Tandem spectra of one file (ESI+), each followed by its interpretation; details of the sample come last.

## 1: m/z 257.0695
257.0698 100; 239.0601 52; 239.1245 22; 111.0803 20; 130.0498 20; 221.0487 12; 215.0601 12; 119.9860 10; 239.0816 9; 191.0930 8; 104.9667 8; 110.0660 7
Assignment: Precursor loses H2O to 239.0601, 2 H2O to 221.0487, C2H2O to 215.0601. Fragments with one fitting formula: 130.0498 C5H8NO3+, 111.0803 C7H11O+. tR 1.1 min.

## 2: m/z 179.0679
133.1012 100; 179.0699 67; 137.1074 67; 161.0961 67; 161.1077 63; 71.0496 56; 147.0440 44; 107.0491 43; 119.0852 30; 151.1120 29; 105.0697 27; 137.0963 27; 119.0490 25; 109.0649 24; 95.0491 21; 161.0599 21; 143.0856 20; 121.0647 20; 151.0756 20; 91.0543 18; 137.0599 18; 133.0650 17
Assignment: Fragments with one fitting formula: 137.0599 C8H9O2+, 119.0852 C9H11+, 109.0649 C7H9O+, 107.0491 C7H7O+, 95.0491 C6H7O+, 71.0496 C4H7O+. tR 1.4 min.

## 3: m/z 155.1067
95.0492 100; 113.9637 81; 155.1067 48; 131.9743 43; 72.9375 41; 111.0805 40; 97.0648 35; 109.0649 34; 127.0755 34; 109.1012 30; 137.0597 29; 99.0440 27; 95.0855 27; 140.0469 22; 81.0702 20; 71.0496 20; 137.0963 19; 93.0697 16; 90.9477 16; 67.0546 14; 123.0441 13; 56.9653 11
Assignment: C9H15O2+; most likely C9H14O2 as [M+H]+. No structure assigned. tR 2.0 min.
Fragment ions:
  155.1067 = C9H15O2+ precursor
  137.0963 = C9H13O+ loss of H2O
  127.0755 = C7H11O2+ loss of C2H4
  111.0805 = C7H11O+ loss of C2H4O
  109.1012 = C8H13+ loss of CH2O2
  109.0649 = C7H9O+ loss of C2H6O
  99.0440 = C5H7O2+ loss of C4H8
  97.0648 = C6H9O+ loss of C3H6O
  95.0855 = C7H11+ loss of C2H4O2
  95.0492 = C6H7O+ loss of C3H8O
  93.0697 = C7H9+ loss of C2H6O2
  81.0702 = C6H9+ loss of C3H6O2
  71.0496 = C4H7O+ loss of C5H8O
  67.0546 = C5H7+ loss of C4H8O2

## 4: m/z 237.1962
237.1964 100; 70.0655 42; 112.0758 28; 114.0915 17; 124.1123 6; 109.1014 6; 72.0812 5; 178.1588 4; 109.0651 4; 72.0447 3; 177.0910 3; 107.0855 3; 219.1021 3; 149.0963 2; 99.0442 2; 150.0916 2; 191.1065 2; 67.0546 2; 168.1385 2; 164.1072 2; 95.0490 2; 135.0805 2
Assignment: Ion formula probably C14H25N2O+. tR 2.3 min.
Fragment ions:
  237.1964 = C14H25N2O+ precursor
  178.1588 = C12H20N+ loss of C2H5NO
  168.1385 = C10H18NO+ loss of C4H7N
  164.1072 = C10H14NO+ loss of C4H11N
  150.0916 = C9H12NO+ loss of C5H13N
  149.0963 = C10H13O+ loss of C4H12N2
  124.1123 = C8H14N+
  114.0915 = C6H12NO+
  112.0758 = C6H10NO+
  109.1014 = C8H13+
  109.0651 = C7H9O+
  107.0855 = C8H11+
  72.0812 = C4H10N+
  72.0447 = C3H6NO+
  70.0655 = C4H8N+
  67.0546 = C5H7+

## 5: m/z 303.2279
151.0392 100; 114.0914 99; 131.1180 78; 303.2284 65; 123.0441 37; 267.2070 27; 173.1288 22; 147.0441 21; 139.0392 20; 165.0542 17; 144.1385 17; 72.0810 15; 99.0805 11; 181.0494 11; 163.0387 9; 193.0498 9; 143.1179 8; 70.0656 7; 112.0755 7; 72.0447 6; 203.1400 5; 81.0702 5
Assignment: Precursor loses 2 H2O to 267.2070. Fragments with one fitting formula: 173.1288 C8H17N2O2+, 144.1385 C8H18NO+, 143.1179 C7H15N2O+, 131.1180 C6H15N2O+, 114.0914 C6H12NO+, 112.0755 C6H10NO+, 99.0805 C6H11O+, 81.0702 C6H9+, 72.0810 C4H10N+, 72.0447 C3H6NO+, 70.0656 C4H8N+. tR 2.3 min.

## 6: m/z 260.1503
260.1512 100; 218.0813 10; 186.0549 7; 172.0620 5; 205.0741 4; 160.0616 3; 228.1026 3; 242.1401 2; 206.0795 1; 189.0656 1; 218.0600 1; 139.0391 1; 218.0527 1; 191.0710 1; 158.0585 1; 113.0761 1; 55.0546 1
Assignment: Precursor loses H2O to 242.1401. Fragments with one fitting formula: 172.0620 C8H6N5+, 160.0616 C7H6N5+, 55.0546 C4H7+. tR 2.8 min.

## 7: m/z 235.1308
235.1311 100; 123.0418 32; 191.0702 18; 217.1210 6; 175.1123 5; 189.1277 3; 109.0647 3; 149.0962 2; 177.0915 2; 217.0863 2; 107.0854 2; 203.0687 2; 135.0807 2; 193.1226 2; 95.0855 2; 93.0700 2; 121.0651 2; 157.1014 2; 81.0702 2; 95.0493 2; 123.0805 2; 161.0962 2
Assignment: Ion formula probably C12H20NaO3+. Another ion of the same compound would help confirm this. tR 2.9 min.
Fragment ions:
  235.1311 = C12H20NaO3+ precursor
  193.1226 = C12H17O2+ loss of H3NaO
  175.1123 = C12H15O+ loss of H5NaO2
  161.0962 = C11H13O+ loss of CH7NaO2
  157.1014 = C12H13+ loss of H7NaO3
  149.0962 = C10H13O+ loss of C2H7NaO2
  135.0807 = C9H11O+
  123.0805 = C8H11O+
  123.0418 = C5H8NaO2+
  121.0651 = C8H9O+
  109.0647 = C7H9O+
  107.0854 = C8H11+
  95.0855 = C7H11+
  95.0493 = C6H7O+
  93.0700 = C7H9+
  81.0702 = C6H9+

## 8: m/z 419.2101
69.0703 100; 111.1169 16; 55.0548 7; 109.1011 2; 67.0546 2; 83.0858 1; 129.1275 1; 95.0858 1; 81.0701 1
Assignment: Fragments with one fitting formula: 111.1169 C8H15+, 69.0703 C5H9+, 55.0548 C4H7+. Formula candidates: C20H35O7S+, score 0.21. tR 3.5 min.

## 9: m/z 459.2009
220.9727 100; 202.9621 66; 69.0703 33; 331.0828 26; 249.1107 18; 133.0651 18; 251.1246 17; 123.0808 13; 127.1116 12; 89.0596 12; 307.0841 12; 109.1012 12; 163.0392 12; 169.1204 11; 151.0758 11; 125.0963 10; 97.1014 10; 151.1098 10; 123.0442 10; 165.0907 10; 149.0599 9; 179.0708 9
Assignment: Ion formula probably C20H36NaO8S+. Another ion of the same compound would help confirm this. tR 3.5 min.
Fragment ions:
  331.0828 = C12H20NaO7S+
  307.0841 = C12H19O7S+
  251.1246 = C12H20NaO4+
  249.1107 = C12H18NaO4+
  220.9727 = C4H6NaO7S+
  202.9621 = C4H4NaO6S+
  179.0708 = C10H11O3+
  169.1204 = C8H18NaO2+
  165.0907 = C10H13O2+
  163.0392 = C9H7O3+
  151.1098 = C8H16NaO+
  151.0758 = C9H11O2+
  149.0599 = C9H9O2+
  133.0651 = C9H9O+
  127.1116 = C8H15O+
  125.0963 = C8H13O+
  123.0808 = C8H11O+
  123.0442 = C7H7O2+
  109.1012 = C8H13+
  97.1014 = C7H13+
  89.0596 = C4H9O2+
  69.0703 = C5H9+

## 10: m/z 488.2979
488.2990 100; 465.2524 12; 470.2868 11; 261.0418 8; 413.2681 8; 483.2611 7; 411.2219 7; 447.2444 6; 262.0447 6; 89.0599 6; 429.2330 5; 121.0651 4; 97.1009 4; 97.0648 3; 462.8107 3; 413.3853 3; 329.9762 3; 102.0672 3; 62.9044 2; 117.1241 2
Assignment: Ion formula probably C26H43NNaO6+. tR 3.9 min.

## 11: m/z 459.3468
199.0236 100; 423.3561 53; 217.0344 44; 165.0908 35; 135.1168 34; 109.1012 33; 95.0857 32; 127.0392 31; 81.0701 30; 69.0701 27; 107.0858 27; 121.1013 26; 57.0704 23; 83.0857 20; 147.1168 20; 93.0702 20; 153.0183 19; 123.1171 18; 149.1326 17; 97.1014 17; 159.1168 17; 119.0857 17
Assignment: Ion formula probably C29H47O4+. Another ion of the same compound would help confirm this. tR 6.4 min.
Fragment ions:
  165.0908 = C10H13O2+
  159.1168 = C12H15+
  153.0183 = C7H5O4+
  149.1326 = C11H17+
  147.1168 = C11H15+
  135.1168 = C10H15+
  127.0392 = C6H7O3+
  123.1171 = C9H15+
  121.1013 = C9H13+
  119.0857 = C9H11+
  109.1012 = C8H13+
  107.0858 = C8H11+
  97.1014 = C7H13+
  95.0857 = C7H11+
  93.0702 = C7H9+
  83.0857 = C6H11+
  81.0701 = C6H9+
  69.0701 = C5H9+
  57.0704 = C4H9+

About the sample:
Sample origin: Homo sapiens
MS platform: Q Exactive
Run details: clinical group: Staphylococcus aureus device infection; material: feces swab; method: C18 reverse phase, positive ESI, Q Exactive; extract: ethanol-water (9:1); treatment: bacteriophage therapy with antibiotics; time: day 8
Study: Bacteriophage
